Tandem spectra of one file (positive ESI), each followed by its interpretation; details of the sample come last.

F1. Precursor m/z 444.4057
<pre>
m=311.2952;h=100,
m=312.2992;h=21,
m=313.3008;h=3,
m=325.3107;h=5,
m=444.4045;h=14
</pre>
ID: Tentative composition C26H54NO4+. (p = 0.68). RT 8.0 min.
Peak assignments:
311.2952: C20H39O2+
325.3107: C21H41O2+
444.4045: precursor
Chance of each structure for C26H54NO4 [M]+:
CCCCCCCCCCCCCCCCCC(=O)OCC[N+](C)(C)CCOCCO (in silico): 0.11
something else: 0.89

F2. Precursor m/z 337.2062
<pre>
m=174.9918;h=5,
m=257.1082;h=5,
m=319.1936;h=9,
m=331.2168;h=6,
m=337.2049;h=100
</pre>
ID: Tentative composition C19H30ClN2O+. A better scan would help confirm this. RT 8.0 min.

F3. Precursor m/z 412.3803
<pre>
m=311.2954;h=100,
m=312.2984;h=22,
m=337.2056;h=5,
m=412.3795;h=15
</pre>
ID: Tentative composition C25H50NO3+. (p = 0.74). RT 8.0 min.
Peak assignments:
311.2954: C20H39O2+
412.3795: precursor
Chance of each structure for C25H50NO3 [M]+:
2-(4-methylmorpholin-4-ium-4-yl)ethyl octadecanoate, CCCCCCCCCCCCCCCCCC(=O)OCC[N+]1(C)CCOCC1: 0.24
something else: 0.76

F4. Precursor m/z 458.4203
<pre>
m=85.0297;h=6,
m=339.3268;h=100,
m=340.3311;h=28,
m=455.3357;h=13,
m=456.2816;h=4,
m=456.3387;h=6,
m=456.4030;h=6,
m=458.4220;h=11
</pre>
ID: Candidate ion formulas, none certain: C27H56NO4+, score 0.14. RT 8.4 min.

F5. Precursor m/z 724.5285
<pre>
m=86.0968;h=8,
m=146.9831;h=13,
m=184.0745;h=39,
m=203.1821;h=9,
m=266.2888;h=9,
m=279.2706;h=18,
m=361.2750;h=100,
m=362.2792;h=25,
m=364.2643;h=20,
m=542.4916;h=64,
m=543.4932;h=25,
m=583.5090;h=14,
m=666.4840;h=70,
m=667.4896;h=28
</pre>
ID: Composition C41H75NO7P+; not identified further. RT 8.6 min.

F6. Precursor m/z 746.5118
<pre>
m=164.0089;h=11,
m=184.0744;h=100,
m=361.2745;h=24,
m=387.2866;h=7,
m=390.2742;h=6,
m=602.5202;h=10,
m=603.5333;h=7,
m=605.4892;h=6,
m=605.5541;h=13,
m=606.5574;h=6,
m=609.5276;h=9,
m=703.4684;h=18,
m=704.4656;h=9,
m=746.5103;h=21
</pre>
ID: Tentative composition C41H74NNaO7P+. (p = 0.59). RT 8.7 min.
Peak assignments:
164.0089: C2H8NNaO4P+
361.2745: C23H37O3+
390.2742: C18H42NNaO4P+
603.5333: C37H72NaO4+
605.5541: C39H73O4+
703.4684: C39H69NaO7P+ (loss of C2H5N)
704.4656: C38H68NNaO7P+ (loss of C3H6)
746.5103: precursor

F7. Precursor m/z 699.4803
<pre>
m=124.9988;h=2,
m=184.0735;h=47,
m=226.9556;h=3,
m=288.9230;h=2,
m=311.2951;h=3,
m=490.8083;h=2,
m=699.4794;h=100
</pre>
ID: Tentatively the lipid PC 30:4 (C38H68NO8P, [M+H]+). The selected precursor is its M+1 isotope peak. (p = 0.59). RT 9.0 min.

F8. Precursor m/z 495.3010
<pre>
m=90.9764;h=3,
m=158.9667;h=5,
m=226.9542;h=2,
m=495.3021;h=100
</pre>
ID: Composition C29H45NaO3P+; not identified further. Another ion of the same compound would help confirm this. RT 9.3 min.

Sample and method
Species: Mus musculus
Acquired on: impact
Preparation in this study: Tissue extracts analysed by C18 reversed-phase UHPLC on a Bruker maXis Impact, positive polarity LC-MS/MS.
Material: vagina
Treatment: GBS colonization
Method: C18 RP-UHPLC positive maXis Impact
